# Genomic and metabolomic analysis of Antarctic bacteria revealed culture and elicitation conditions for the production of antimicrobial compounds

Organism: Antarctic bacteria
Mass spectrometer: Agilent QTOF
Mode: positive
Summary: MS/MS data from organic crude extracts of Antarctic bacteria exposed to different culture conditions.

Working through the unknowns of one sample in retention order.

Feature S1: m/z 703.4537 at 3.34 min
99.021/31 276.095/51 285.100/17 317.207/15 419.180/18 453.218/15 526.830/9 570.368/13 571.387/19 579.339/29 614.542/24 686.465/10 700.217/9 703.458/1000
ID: Ion C42H64NaO7+, likely [M+Na]+ of C42H64O7; structure open. A better scan would help confirm this. Estimated probability 0.78.
Candidates for C42H64O7 [M+Na]+, with the chance of each: CCCCCCCCCCCCCCCCCC(=O)OCC(O)C1OC(c2ccc(C)c(C)c2)OC2COC(c3ccc(C)c(C)c3)OC21: 0.35; other: 0.65
Peak assignments: 703.458 = C42H64NaO7+ precursor; 419.180 = C24H28NaO5+; 317.207 = C18H30NaO3+

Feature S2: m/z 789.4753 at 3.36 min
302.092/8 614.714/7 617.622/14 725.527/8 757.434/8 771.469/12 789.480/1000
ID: Composition C42H70NaO12+; not identified further. A better scan would help confirm this.

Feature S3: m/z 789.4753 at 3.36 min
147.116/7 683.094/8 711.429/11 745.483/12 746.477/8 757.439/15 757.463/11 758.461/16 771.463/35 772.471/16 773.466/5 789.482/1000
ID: Ion C42H70NaO12+, likely [M+Na]+ of C42H70O12; structure open. A better scan would help confirm this. Estimated probability 0.85.
Candidates for C42H70O12 [M+Na]+, with the chance of each: COC1CC(CC2CCC(C)C(C(C)C(=O)O)O2)OC2(OC(C)(C3CCC(C)(C4OC(C5OC(O)(COC(C)=O)C(C)CC5C)CC4C)O3)CC2C)C1C: 0.12; COC1CC(C)OC(CCC(C)C(O)C(C)C2OC(=O)C=CC(C)=CC(O)C(OC)CC3C=CCC(CC(OC)C4(CO4)C(OC)CC(OC)C2C)O3)C1: 0.04; COC1CC(CC(O)CCC(C)C=C(C)C(=O)O)OC2(OC(C)(C3CCC(C)(C4OC(C5OC(O)(COC(C)=O)C(C)CC5C)CC4C)O3)CC2C)C1C (in silico): 0.03; other: 0.81
Peak assignments: 789.482 = C42H70NaO12+ precursor; 771.463 = C42H68NaO11+ (loss of H2O); 745.483 = C41H70NaO10+ (loss of CO2); 147.116 = C11H15+

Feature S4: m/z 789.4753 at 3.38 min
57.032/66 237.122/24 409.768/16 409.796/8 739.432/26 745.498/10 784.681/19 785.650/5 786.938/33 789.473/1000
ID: Composition C42H70NaO12+; not identified further. A better scan would help confirm this.

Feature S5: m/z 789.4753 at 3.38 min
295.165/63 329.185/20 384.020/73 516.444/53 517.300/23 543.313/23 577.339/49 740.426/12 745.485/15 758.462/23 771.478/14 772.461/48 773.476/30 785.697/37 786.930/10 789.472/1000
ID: Composition C42H70NaO12+; not identified further. A better scan would help confirm this.

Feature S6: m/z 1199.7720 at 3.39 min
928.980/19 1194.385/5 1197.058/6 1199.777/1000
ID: Best ion formula, uncertain: C73H108NaO12+. A better scan would help confirm this.

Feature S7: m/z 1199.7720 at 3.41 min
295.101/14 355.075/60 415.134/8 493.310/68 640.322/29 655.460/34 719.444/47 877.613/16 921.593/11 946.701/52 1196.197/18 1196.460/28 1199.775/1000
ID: Likely Antioxidant 1010, CC(C)(C)c1cc(CCC(=O)OCC(COC(=O)CCc2cc(C(C)(C)C)c(O)c(C(C)(C)C)c2)(COC(=O)CCc2cc(C(C)(C)C)c(O)c(C(C)(C)C)c2)COC(=O)CCc2cc(C(C)(C)C)c(O)c(C(C)(C)C)c2)cc(C(C)(C)C)c1O (C73H108O12, [M+Na]+). A better scan would help confirm this. Estimated probability 0.89.
Candidates for C73H108O12 [M+Na]+, with the chance of each: Antioxidant 1010, CC(C)(C)c1cc(CCC(=O)OCC(COC(=O)CCc2cc(C(C)(C)C)c(O)c(C(C)(C)C)c2)(COC(=O)CCc2cc(C(C)(C)C)c(O)c(C(C)(C)C)c2)COC(=O)CCc2cc(C(C)(C)C)c(O)c(C(C)(C)C)c2)cc(C(C)(C)C)c1O: 0.89; other: 0.11

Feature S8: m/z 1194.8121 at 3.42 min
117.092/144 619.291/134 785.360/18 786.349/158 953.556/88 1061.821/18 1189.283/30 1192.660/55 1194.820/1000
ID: Best ion formula, uncertain: C73H112NO12+. Another ion of the same compound would help confirm this. Estimated probability 0.85.
Peak assignments: 1194.820 = C73H112NO12+ precursor; 1061.821 = C70H109O7+; 786.349 = C44H52NO12+; 117.092 = C6H13O2+

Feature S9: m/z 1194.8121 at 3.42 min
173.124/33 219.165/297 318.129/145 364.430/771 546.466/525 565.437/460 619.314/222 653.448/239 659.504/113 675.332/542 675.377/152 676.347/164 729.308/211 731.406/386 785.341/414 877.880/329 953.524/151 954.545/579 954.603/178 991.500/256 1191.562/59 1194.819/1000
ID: Best ion formula, uncertain: C73H112NO12+. Another ion of the same compound would help confirm this.

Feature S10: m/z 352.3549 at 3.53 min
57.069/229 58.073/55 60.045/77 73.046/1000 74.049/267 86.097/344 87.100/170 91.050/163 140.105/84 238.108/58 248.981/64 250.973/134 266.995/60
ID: Composition C23H46NO+; not identified further. A better scan would help confirm this. Much of the strong signal is not assigned to this ion.

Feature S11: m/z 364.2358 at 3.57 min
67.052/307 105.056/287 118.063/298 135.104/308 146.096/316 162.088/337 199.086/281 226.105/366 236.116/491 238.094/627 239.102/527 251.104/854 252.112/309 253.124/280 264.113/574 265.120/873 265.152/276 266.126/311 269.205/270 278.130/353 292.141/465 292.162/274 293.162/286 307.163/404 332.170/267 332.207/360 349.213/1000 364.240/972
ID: Best ion formula, uncertain: C23H30N3O+. Estimated probability 0.84.
Candidates for C23H29N3O [M+H]+, with the chance of each: COC1=CC2=NC1=Cc1ccc([nH]1)CCCCCCCCCc1ccc2[nH]1: 0.18; COc1cc2[nH]c1C=C1C=CC(=N1)CCCCCCCCCc1ccc-2[nH]1: 0.06; COc1cc2[nH]c1C=C1C=CC(=N1)CCCCCCCC(C)c1ccc-2[nH]1: 0.03; other: 0.73
Peak assignments: 364.240 = C23H30N3O+ precursor; 293.162 = C19H21N2O+ (loss of C4H9N); 292.141 = C18H18N3O+ (loss of C5H12); 278.130 = C17H16N3O+ (loss of C6H14); 264.113 = C16H14N3O+; 252.112 = C15H14N3O+; 236.116 = C15H14N3+; 199.086 = C12H11N2O+; 146.096 = C10H12N+; 118.063 = C8H8N+

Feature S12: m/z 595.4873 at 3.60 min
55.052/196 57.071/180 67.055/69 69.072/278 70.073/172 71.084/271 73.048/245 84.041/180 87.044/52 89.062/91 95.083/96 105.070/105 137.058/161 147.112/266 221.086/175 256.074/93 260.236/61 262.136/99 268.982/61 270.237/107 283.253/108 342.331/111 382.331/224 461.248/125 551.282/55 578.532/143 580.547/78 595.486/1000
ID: Small ions: 105.070 C8H9+, 87.044 C4H7O2+, 71.084 C5H11+, 67.055 C5H7+, 57.071 C4H9+.

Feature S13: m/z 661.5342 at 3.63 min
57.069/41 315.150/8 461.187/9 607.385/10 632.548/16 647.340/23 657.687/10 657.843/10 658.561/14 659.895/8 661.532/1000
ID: Best ion formula, uncertain: C39H74NaO6+. A better scan would help confirm this.

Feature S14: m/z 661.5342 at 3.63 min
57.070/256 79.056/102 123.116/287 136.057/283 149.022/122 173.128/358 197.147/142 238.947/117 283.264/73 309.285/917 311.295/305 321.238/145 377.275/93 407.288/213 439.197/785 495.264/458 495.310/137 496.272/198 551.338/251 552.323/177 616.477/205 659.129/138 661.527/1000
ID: Precursor loses C2H7N to 616.477. Small ions: 57.070 C4H9+.

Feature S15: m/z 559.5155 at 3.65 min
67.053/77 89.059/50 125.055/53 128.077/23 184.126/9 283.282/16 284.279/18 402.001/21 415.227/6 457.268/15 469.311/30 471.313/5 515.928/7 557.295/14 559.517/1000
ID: Composition C34H68N2NaO2+; not identified further. Another ion of the same compound would help confirm this.
